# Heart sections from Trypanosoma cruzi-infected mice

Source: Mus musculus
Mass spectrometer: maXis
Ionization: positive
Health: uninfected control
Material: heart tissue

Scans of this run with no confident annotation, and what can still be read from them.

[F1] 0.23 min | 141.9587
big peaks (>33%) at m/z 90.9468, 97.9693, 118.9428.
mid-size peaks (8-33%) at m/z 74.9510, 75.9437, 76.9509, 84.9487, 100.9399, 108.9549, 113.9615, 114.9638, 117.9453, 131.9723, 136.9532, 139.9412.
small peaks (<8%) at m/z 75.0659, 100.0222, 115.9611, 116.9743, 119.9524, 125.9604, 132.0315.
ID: Reads as inorganic or metal-containing ion. (p = 0.80)

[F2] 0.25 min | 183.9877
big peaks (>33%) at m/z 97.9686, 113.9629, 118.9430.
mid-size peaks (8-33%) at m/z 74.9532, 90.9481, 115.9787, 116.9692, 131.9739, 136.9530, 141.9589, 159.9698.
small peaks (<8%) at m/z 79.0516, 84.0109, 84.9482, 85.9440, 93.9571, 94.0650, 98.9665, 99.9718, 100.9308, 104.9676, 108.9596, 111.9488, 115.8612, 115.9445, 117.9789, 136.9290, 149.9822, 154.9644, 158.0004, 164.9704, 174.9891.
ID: Reads as inorganic or metal-containing ion. (p = 0.80)

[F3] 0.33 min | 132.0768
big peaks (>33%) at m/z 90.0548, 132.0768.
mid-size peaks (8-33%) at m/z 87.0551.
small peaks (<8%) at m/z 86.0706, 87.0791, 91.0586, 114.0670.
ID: [M+H]+ of C4H9N3O2, probably Creatine, CN(CC(=O)O)C(=N)N. Likely class: Carboxylic acids and derivatives. A better scan would help confirm this. (p = 0.79).
Possible structures for C4H9N3O2 [M+H]+ (probability): 0.79 Creatine, CN(CC(=O)O)C(=N)N; 0.21 other
Fragment ions: 132.0768 = C4H10N3O2+ (precursor); 114.0670 = C4H8N3O+ (H2O lost); 90.0548 = C3H8NO2+ (CH2N2 lost); 87.0551 = C3H7N2O+ (CH3NO lost)

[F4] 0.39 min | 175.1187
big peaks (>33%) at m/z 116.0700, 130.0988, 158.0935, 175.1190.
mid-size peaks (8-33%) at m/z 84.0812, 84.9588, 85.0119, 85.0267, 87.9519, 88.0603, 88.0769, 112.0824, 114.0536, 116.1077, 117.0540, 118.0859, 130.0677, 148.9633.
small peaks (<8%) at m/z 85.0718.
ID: [M+H]+ of C6H14N4O2; a weak lead is Arginine, NC(N)=NCCCC(N)C(=O)O or something close to it. (p = 0.57).
Possible structures for C6H14N4O2 [M+H]+ (probability): 0.33 Arginine, NC(N)=NCCCC(N)C(=O)O; 0.67 other
Fragment ions: 175.1190 = C6H15N4O2+ (precursor); 158.0935 = C6H12N3O2+ (NH3 lost); 130.0988 = C5H12N3O+ (CH3NO lost); 118.0859 = C5H12NO2+ (CH3N3 lost); 116.0700 = C5H10NO2+ (CH5N3 lost); 88.0769 = C4H10NO+ (C2H5N3O lost); 84.0812 = C5H10N+ (CH5N3O2 lost)

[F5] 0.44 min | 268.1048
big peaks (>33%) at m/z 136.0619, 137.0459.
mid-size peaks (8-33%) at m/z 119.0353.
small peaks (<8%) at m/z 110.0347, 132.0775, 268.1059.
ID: [M+H]+ of C10H13N5O4, probably Adenosine, Nc1ncnc2c1ncn2C1OC(CO)C(O)C1O. Likely class: Purine nucleosides. (p = 0.83).
Possible structures for C10H13N5O4 [M+H]+ (probability): 0.83 Adenosine, Nc1ncnc2c1ncn2C1OC(CO)C(O)C1O; 0.17 other
Fragment ions: 268.1059 = C10H14N5O4+ (precursor); 137.0459 = C5H5N4O+ (C5H9NO3 lost); 136.0619 = C5H6N5+ protonated adenine; 110.0347 = C4H4N3O+ (C6H10N2O3 lost)

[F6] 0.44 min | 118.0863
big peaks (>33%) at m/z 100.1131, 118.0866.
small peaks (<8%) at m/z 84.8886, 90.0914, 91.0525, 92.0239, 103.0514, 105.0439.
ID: Best ion formula, uncertain: C5H12NO2+. Possibly formed in the source.

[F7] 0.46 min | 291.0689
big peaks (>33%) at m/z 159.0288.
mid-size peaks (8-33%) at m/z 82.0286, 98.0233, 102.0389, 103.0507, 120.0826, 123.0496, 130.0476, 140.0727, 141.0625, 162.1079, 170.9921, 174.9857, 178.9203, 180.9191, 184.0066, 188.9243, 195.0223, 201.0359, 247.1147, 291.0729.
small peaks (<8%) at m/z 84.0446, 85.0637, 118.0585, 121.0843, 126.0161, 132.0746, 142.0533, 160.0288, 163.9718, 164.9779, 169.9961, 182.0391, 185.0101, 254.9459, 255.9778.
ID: [M+Na]+ of C10H12N4O5; best candidate, uncertain: Inosine, O=c1nc[nH]c2c1ncn2C1OC(CO)C(O)C1O. Likely class: Purine nucleosides. A better scan would help confirm this. (p = 0.68).
Possible structures for C10H12N4O5 [M+Na]+ (probability): 0.68 Inosine, O=c1nc[nH]c2c1ncn2C1OC(CO)C(O)C1O; 0.04 Allopurinol riboside, OCC1OC(n2ncc3c(O)ncnc32)C(O)C1O; 0.28 other
Fragment ions: 291.0729 = C10H12N4NaO5+ (precursor); 174.9857 = C4N4NaO3+ (C6H12O2 lost); 140.0727 = C7H10NO2+ (C3H2N3NaO3 lost); 126.0161 = C3H5NNaO3+ (C7H7N3O2 lost); 120.0826 = C8H10N+ (C2H2N3NaO5 lost); 84.0446 = C4H6NO+; 82.0286 = C4H4NO+

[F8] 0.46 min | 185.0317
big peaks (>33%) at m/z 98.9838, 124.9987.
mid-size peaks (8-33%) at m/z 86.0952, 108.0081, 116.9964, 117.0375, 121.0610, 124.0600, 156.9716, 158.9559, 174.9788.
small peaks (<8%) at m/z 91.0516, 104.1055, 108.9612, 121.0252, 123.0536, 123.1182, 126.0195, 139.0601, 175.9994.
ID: Formula: undetermined. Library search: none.

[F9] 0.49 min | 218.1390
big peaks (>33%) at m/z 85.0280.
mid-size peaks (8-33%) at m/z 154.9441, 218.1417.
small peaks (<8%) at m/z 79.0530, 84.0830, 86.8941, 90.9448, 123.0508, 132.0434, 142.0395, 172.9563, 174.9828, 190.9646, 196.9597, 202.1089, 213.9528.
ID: Best ion formula, uncertain: C10H20NO4+. (p = 0.89).
Fragment ions: 202.1089 = C9H16NO4+ (CH4 lost); 85.0280 = C4H5O2+ (C6H15NO2 lost); 79.0530 = C6H7+ (C4H13NO4 lost)

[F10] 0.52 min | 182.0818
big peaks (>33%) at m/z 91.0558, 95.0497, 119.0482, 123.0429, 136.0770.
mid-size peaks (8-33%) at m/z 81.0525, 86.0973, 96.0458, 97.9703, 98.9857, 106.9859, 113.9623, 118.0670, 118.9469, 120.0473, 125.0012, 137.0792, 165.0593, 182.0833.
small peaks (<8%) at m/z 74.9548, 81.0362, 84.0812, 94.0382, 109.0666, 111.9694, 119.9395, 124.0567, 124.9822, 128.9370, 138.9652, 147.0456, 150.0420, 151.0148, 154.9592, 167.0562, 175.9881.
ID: [M+H]+ of C9H11NO3, probably Tyrosine, NC(Cc1ccc(O)cc1)C(=O)O. Likely class: Carboxylic acids and derivatives. (p = 0.84).
Possible structures for C9H11NO3 [M+H]+ (probability): 0.84 Tyrosine, NC(Cc1ccc(O)cc1)C(=O)O; 0.16 other
Fragment ions: 182.0833 = C9H12NO3+ (precursor); 147.0456 = C9H7O2+ (H2O + NH3 lost); 136.0770 = C8H10NO+ tyrosine immonium; 123.0429 = C7H7O2+ (C2H5NO lost); 119.0482 = C8H7O+ (CH5NO2 lost); 118.0670 = C8H8N+ (CH2O2 + H2O lost); 109.0666 = C7H9O+ from *Cc1ccc(O)cc1; 96.0458 = C5H6NO+ (C4H6O2 lost); 95.0497 = C6H7O+ from *c1ccc(O)cc1; 91.0558 = C7H7+ benzyl/tropylium; 84.0812 = C5H10N+ (C4H2O3 lost)

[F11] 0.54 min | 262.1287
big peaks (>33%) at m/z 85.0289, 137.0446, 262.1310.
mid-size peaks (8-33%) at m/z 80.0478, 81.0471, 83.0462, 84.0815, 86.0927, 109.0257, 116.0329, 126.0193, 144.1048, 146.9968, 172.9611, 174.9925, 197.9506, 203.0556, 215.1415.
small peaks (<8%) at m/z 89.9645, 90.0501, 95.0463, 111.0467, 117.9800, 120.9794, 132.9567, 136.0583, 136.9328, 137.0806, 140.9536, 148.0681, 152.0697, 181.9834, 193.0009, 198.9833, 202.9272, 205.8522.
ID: Best ion formula, uncertain: C11H20NO6+. (p = 0.53).
Fragment ions: 262.1310 = C11H20NO6+ (precursor); 203.0556 = C8H11O6+ (C3H9N lost); 152.0697 = C8H10NO2+ (C3H10O4 lost); 137.0806 = C5H13O4+ (C6H7NO2 lost); 137.0446 = C4H9O5+ (C7H11NO lost); 126.0193 = C5H4NO3+ (C6H16O3 lost); 116.0329 = C4H6NO3+ (C7H14O3 lost); 85.0289 = C4H5O2+ (C7H15NO4 lost); 84.0815 = C5H10N+ (C6H10O6 lost); 80.0478 = C5H6N+ (C6H14O6 lost)

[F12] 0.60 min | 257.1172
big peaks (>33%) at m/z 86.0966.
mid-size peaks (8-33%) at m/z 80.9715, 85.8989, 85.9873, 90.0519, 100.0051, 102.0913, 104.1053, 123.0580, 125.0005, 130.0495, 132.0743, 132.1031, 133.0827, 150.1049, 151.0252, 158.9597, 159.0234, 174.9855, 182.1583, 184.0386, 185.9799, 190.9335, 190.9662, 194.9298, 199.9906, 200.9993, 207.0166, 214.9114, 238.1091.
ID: Fragments with one fitting formula: 104.1053 C5H14NO+, 86.0966 C5H12N+. Possible markers: 104.1053 (choline), 86.0966 (leucine or isoleucine immonium). Formula: undetermined. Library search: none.

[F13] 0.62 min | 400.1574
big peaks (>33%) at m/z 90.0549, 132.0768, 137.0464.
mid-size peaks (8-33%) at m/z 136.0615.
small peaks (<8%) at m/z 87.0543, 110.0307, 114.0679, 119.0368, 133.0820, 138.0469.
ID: Fragments with one fitting formula: 90.0549 C3H8NO2+, 87.0543 C3H7N2O+. Formula: undetermined. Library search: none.

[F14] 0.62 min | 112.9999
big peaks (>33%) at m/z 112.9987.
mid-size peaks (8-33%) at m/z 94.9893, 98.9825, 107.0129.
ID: [M+H]+ of CH5O4P; best candidate, uncertain: Methyl dihydrogen phosphate, COP(=O)(O)O. Likely class: Organic phosphoric acids and derivatives. (p = 0.51).
Possible structures for CH5O4P [M+H]+ (probability): 0.51 Methyl dihydrogen phosphate, COP(=O)(O)O; 0.17 (Hydroxymethyl)phosphonic acid, O=P(O)(O)CO; 0.04 hydroperoxy(methyl)phosphinic acid, CP(=O)(O)OO; 0.28 other
Fragment ions: 112.9987 = CH6O4P+ (precursor); 98.9825 = H4O4P+ (CH2 lost); 94.9893 = CH4O3P+ (H2O lost)

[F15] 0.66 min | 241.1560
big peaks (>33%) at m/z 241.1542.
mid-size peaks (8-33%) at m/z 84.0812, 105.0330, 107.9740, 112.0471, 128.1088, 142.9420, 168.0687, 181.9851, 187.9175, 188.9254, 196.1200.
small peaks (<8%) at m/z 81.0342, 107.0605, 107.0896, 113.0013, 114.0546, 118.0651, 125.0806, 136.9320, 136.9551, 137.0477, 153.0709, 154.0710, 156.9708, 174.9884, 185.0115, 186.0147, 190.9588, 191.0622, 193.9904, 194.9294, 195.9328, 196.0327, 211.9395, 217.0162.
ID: Best ion formula, uncertain: C12H21N2O3+. A better scan would help confirm this.

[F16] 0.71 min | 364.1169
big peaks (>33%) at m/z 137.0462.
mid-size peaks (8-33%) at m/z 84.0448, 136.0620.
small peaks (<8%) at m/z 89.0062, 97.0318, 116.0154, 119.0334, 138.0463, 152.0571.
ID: Formula candidates: C13H22N3O7S+ 0.11. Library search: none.
